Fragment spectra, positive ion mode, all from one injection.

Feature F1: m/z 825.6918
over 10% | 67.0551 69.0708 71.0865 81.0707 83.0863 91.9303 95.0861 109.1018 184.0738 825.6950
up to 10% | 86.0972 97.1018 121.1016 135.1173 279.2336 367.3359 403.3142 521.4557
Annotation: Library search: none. Formula: undetermined. Small ions: 135.1173 C10H15+, 121.1016 C9H13+, 109.1018 C8H13+, 97.1018 C7H13+, 95.0861 C7H11+, 86.0972 C5H12N+, 83.0863 C6H11+, 81.0707 C6H9+, 71.0865 C5H11+, 69.0708 C5H9+, 67.0551 C5H7+. Retention time: 966 s.

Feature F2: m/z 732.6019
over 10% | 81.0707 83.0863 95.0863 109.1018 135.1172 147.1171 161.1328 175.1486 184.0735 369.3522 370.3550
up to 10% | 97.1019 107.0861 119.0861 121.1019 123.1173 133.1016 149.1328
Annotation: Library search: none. Candidate ion formulas, none certain: C41H82NO9+ (95% of fragment height). Small ions: 133.1016 C10H13+, 123.1173 C9H15+, 121.1019 C9H13+, 119.0861 C9H11+, 109.1018 C8H13+, 107.0861 C8H11+, 97.1019 C7H13+, 95.0863 C7H11+, 83.0863 C6H11+, 81.0707 C6H9+. Retention time: 966 s.

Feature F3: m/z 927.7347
over 10% | 81.0707 [C6H9+] 927.7426 [C59H100NaO6+ (precursor)]
up to 10% | 67.0551 [C5H7+] 69.0708 [C5H9+] 74.0973 79.0552 [C6H7+] 83.0862 [C6H11+] 88.1127 91.0550 [C7H7+] 91.9298 93.0705 [C7H9+] 95.0863 [C7H11+] 103.0847 105.0706 [C8H9+] 109.1018 [C8H13+] 121.1015 [C9H13+] 645.4884 647.5018
Annotation: Ion formula probably C59H100NaO6+. Retention time: 967 s.

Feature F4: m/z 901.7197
over 10% | 67.0551 [C5H7+] 69.0707 [C5H9+] 74.0972 81.0706 [C6H9+] 95.0862 [C7H11+] 109.1017 [C8H13+] 600.5070 601.5137 602.5216 603.5264 901.7266 [C57H98NaO6+ (precursor)]
up to 10% | 79.0550 [C6H7+] 83.0863 [C6H11+] 91.0549 [C7H7+] 93.0705 [C7H9+] 107.0860 [C8H11+] 121.1015 [C9H13+] 123.1173 [C9H15+]
Annotation: Ion formula probably C57H98NaO6+. Retention time: 967 s.

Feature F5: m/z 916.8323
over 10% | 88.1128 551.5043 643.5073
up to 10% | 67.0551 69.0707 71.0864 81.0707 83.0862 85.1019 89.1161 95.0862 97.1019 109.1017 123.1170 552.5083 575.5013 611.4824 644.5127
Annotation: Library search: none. Formula: undetermined. Small ions: 95.0862 C7H11+, 88.1128 C5H14N+, 81.0707 C6H9+, 71.0864 C5H11+. Retention time: 968 s.

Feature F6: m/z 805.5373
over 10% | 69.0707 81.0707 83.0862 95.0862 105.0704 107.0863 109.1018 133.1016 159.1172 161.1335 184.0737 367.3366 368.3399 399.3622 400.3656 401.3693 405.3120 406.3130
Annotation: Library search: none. Formula: undetermined. Small ions: 161.1335 C12H17+, 133.1016 C10H13+, 109.1018 C8H13+, 107.0863 C8H11+, 105.0704 C8H9+, 95.0862 C7H11+, 83.0862 C6H11+, 81.0707 C6H9+, 69.0707 C5H9+. Retention time: 972 s.

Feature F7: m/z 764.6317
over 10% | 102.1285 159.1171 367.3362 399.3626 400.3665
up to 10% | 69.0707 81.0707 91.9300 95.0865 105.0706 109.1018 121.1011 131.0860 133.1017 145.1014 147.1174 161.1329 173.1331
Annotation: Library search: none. Formula: undetermined. Small ions: 102.1285 C6H16N+, 95.0865 C7H11+. Retention time: 974 s.

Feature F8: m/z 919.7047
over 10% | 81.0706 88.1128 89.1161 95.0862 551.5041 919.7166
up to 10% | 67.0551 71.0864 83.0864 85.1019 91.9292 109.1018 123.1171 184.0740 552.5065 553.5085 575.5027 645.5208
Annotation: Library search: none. Formula: undetermined. Small ions: 109.1018 C8H13+, 95.0862 C7H11+, 88.1128 C5H14N+, 85.1019 C6H13+, 83.0864 C6H11+, 81.0706 C6H9+, 71.0864 C5H11+, 67.0551 C5H7+. Retention time: 974 s.

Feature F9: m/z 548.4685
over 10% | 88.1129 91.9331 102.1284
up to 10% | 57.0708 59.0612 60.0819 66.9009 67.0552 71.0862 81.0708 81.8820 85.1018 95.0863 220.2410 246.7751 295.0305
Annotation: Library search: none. Candidate ion formulas, none certain: C34H62NO4+ (67% of fragment height). Assuming C34H62NO4+: fragments: 95.0863 C7H11+, 85.1018 C6H13+, 81.0708 C6H9+. Retention time: 974 s.

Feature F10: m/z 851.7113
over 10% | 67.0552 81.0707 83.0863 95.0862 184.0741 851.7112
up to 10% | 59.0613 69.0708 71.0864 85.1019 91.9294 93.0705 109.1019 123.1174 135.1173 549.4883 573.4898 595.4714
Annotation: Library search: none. Formula: undetermined. Small ions: 135.1173 C10H15+, 123.1174 C9H15+, 109.1019 C8H13+, 95.0862 C7H11+, 93.0705 C7H9+, 85.1019 C6H13+, 83.0863 C6H11+, 81.0707 C6H9+, 71.0864 C5H11+, 69.0708 C5H9+, 67.0552 C5H7+, 59.0613 C2H7N2+. Retention time: 975 s.

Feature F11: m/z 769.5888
over 10% | 81.0707 [C6H9+] 86.0970 [C5H12N+] 91.9325 159.1173 [C12H15+] 184.0736 335.2549 367.3358 399.3632 400.3658 769.5872 [C43H82N2O7P+ (precursor)]
up to 10% | 71.0866 [C5H11+] 85.1019 [C6H13+] 95.0861 [C7H11+] 125.0001 145.1019 [C11H13+] 161.1337 [C12H17+] 250.8276 403.3133
Annotation: Ion formula probably C43H82N2O7P+. Retention time: 976 s.

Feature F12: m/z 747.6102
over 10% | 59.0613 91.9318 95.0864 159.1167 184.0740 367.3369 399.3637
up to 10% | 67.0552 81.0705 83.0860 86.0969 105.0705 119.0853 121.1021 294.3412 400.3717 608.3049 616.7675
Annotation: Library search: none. Formula: undetermined. Small ions: 121.1021 C9H13+, 105.0705 C8H9+, 95.0864 C7H11+, 86.0969 C5H12N+, 83.0860 C6H11+, 81.0705 C6H9+, 67.0552 C5H7+, 59.0613 C2H7N2+. Retention time: 976 s.

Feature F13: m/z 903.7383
over 10% | 67.0551 [C5H7+] 81.0707 [C6H9+] 95.0862 [C7H11+] 903.7424 [C57H100NaO6+ (precursor)]
up to 10% | 69.0707 [C5H9+] 74.0973 79.0550 [C6H7+] 83.0863 [C6H11+] 91.9306 93.0705 [C7H9+] 97.1018 [C7H13+] 107.0862 [C8H11+] 109.1018 [C8H13+] 121.1017 [C9H13+] 599.5042 601.5171 [C37H70NaO4+] 621.4871 623.5030
Annotation: Likely formula C57H100O6 ([M+Na]+, ion C57H100NaO6+). Class: Glycerolipids. Estimated probability 0.90. Retention time: 976 s.

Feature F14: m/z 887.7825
over 10% | 67.0551 [C5H7+] 69.0707 [C5H9+] 79.0551 [C6H7+] 81.0707 [C6H9+] 83.0863 [C6H11+] 93.0705 [C7H9+] 95.0862 [C7H11+] 97.1018 [C7H13+] 109.1018 [C8H13+] 121.1017 [C9H13+] 135.1172 [C10H15+] 587.5041 588.5089 589.5203 590.5231 599.5052 601.5200 602.5246
Annotation: Ion formula probably C55H103N2O6+. Another ion of the same compound would help confirm this. Estimated probability 0.86. Retention time: 977 s.

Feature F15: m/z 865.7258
over 10% | 67.0551 [C5H7+] 81.0707 [C6H9+] 91.9311 95.0864 [C7H11+] 865.7263 [C54H98NaO6+ (precursor)]
up to 10% | 68.0585 69.0708 [C5H9+] 71.0864 [C5H11+] 83.0863 [C6H11+] 93.0706 [C7H9+] 97.1021 [C7H13+] 107.0865 [C8H11+] 109.1018 [C8H13+] 121.1016 [C9H13+] 123.1177 [C9H15+] 563.5051 578.5241 585.4852 [C36H66NaO4+]
Annotation: Likely formula C54H98O6 ([M+Na]+, ion C54H98NaO6+). Estimated probability 0.90. Retention time: 978 s.

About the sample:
Organism or sample type: Homo sapiens
MS platform: Q-Exactive
Study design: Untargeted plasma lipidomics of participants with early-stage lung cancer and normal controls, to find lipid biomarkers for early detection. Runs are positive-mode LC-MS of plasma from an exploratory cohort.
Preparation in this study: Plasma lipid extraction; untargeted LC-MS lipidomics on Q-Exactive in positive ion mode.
Clinical group: early-stage lung cancer
Method: positive mode LC-MS, Q-Exactive
Material: plasma
Data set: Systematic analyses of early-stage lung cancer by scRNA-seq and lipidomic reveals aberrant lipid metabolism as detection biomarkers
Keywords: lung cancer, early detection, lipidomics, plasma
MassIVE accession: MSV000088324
